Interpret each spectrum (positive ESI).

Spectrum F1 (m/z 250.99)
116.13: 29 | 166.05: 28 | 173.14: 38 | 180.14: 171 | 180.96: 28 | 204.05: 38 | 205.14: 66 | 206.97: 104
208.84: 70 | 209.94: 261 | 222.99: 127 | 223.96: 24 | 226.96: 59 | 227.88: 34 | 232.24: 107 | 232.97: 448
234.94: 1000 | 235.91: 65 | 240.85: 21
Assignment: Likely inorganic or metal-containing ion. Eluted at 12.1 min. Energy setting: 35.

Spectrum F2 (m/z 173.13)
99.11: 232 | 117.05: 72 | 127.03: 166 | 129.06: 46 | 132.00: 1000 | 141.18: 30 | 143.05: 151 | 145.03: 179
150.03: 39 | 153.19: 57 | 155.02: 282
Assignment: Best ion formula, uncertain: C8H17N2O2+. Another ion of the same compound would help confirm this. Eluted at 12.1 min. Energy setting: 35.

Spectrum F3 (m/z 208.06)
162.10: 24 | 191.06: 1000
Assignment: Best ion formula, uncertain: C10H11ClN3+. A better scan would help confirm this. Eluted at 12.1 min. Energy setting: 35.

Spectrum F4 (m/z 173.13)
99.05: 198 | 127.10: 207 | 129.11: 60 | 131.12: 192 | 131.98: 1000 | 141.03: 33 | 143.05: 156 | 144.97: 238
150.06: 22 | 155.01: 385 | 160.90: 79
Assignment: Best ion formula, uncertain: C8H17N2O2+. Another ion of the same compound would help confirm this. Eluted at 12.1 min. Energy setting: 35.

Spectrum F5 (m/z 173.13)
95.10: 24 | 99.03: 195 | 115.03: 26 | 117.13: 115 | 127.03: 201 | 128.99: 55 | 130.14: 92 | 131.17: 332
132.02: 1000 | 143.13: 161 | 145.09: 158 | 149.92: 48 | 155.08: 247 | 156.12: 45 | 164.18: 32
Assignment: Best ion formula, uncertain: C8H17N2O2+. Another ion of the same compound would help confirm this. Eluted at 12.3 min. Energy setting: 35.

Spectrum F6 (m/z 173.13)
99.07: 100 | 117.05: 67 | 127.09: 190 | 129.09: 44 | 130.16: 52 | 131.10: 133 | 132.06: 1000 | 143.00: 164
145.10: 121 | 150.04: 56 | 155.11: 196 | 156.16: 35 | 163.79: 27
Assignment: Best ion formula, uncertain: C8H17N2O2+. Another ion of the same compound would help confirm this. Eluted at 12.4 min. Energy setting: 35.

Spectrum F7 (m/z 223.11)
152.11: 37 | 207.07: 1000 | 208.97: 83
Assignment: Best ion formula, uncertain: C11H15N2O3+. Another ion of the same compound would help confirm this. Eluted at 12.4 min. Energy setting: 35.

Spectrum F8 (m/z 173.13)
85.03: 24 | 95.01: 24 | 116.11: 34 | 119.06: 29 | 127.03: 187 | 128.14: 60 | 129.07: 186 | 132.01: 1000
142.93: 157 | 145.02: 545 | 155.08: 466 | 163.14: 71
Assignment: Best ion formula, uncertain: C8H17N2O2+. Another ion of the same compound would help confirm this. Eluted at 12.4 min. Energy setting: 35.

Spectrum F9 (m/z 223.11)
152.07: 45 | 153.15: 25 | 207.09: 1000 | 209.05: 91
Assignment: Best ion formula, uncertain: C11H15N2O3+. Another ion of the same compound would help confirm this. Eluted at 12.4 min. Energy setting: 35.

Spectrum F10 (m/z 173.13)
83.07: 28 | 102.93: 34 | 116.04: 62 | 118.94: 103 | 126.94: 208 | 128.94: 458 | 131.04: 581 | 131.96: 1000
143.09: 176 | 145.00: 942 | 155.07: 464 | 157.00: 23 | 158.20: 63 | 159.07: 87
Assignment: Best ion formula, uncertain: C8H17N2O2+. Another ion of the same compound would help confirm this. Eluted at 12.4 min. Energy setting: 35.

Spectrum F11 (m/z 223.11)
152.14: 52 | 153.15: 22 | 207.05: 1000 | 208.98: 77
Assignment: Best ion formula, uncertain: C11H15N2O3+. Another ion of the same compound would help confirm this. Eluted at 12.4 min. Energy setting: 35.

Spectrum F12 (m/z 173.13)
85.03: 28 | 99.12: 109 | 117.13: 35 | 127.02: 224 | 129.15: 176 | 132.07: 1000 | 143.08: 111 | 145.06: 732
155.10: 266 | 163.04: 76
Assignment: Best ion formula, uncertain: C8H17N2O2+. Another ion of the same compound would help confirm this. Eluted at 12.4 min. Energy setting: 35.

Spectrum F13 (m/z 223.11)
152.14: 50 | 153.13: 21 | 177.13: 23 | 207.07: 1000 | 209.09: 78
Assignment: Best ion formula, uncertain: C11H15N2O3+. Another ion of the same compound would help confirm this. Eluted at 12.4 min. Energy setting: 35.

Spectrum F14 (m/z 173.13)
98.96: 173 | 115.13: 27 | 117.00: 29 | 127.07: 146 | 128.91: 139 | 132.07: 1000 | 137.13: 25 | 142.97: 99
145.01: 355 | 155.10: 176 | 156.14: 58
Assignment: Best ion formula, uncertain: C8H17N2O2+. Another ion of the same compound would help confirm this. Eluted at 12.5 min. Energy setting: 35.

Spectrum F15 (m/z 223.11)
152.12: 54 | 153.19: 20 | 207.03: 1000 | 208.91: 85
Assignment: Likely siloxane background ion. A better scan would help confirm this. Eluted at 12.5 min. Energy setting: 35.

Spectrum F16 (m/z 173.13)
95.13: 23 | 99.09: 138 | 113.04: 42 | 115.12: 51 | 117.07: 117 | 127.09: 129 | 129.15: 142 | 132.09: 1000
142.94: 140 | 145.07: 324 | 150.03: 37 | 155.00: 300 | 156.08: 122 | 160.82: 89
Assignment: Best ion formula, uncertain: C8H17N2O2+. Another ion of the same compound would help confirm this. Eluted at 12.5 min. Energy setting: 35.

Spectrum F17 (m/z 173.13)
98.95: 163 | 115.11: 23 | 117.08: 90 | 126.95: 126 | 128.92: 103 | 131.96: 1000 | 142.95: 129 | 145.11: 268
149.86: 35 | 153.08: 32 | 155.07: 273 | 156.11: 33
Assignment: Best ion formula, uncertain: C8H17N2O2+. Another ion of the same compound would help confirm this. Eluted at 12.5 min. Energy setting: 35.

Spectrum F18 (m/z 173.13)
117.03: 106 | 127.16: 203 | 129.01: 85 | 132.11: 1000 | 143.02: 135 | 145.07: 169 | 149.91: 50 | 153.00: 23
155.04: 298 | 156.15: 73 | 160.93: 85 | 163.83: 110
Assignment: Best ion formula, uncertain: C8H17N2O2+. Another ion of the same compound would help confirm this. Eluted at 12.5 min. Energy setting: 35.

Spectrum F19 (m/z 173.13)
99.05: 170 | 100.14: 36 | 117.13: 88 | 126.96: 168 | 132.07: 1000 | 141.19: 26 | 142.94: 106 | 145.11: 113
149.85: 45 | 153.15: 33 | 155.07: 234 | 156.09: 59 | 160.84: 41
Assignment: Best ion formula, uncertain: C8H17N2O2+. Another ion of the same compound would help confirm this. Eluted at 12.6 min. Energy setting: 35.

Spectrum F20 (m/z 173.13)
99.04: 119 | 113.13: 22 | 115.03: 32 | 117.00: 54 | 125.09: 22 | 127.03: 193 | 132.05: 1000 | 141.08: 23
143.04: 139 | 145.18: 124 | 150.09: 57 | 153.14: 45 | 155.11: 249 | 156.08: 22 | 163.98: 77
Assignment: Best ion formula, uncertain: C8H17N2O2+. Another ion of the same compound would help confirm this. Eluted at 12.7 min. Energy setting: 35.

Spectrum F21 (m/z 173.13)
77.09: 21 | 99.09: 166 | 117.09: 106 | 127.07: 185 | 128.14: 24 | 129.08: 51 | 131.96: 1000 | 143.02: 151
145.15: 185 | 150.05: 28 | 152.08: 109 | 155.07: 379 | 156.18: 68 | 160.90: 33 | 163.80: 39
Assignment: Best ion formula, uncertain: C8H17N2O2+. Another ion of the same compound would help confirm this. Eluted at 12.7 min. Energy setting: 35.

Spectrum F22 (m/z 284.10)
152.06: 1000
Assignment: Best ion formula, uncertain: C10H14N5O5+. A better scan would help confirm this. Eluted at 12.7 min. Energy setting: 35.
Candidates for C10H13N5O5 [M+H]+, with the chance of each: Guanosine, Nc1nc2c(ncn2C2OC(CO)C(O)C2O)c(=O)[nH]1 (0.20); something else (0.80)

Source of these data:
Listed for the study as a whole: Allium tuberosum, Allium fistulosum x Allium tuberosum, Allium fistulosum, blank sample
Acquired on: LTQ-FT (Thermo Fisher Scientific)
Run details: cultivar: Nissatonegi; organism: Allium fistulosum; tissue: leaf
Study: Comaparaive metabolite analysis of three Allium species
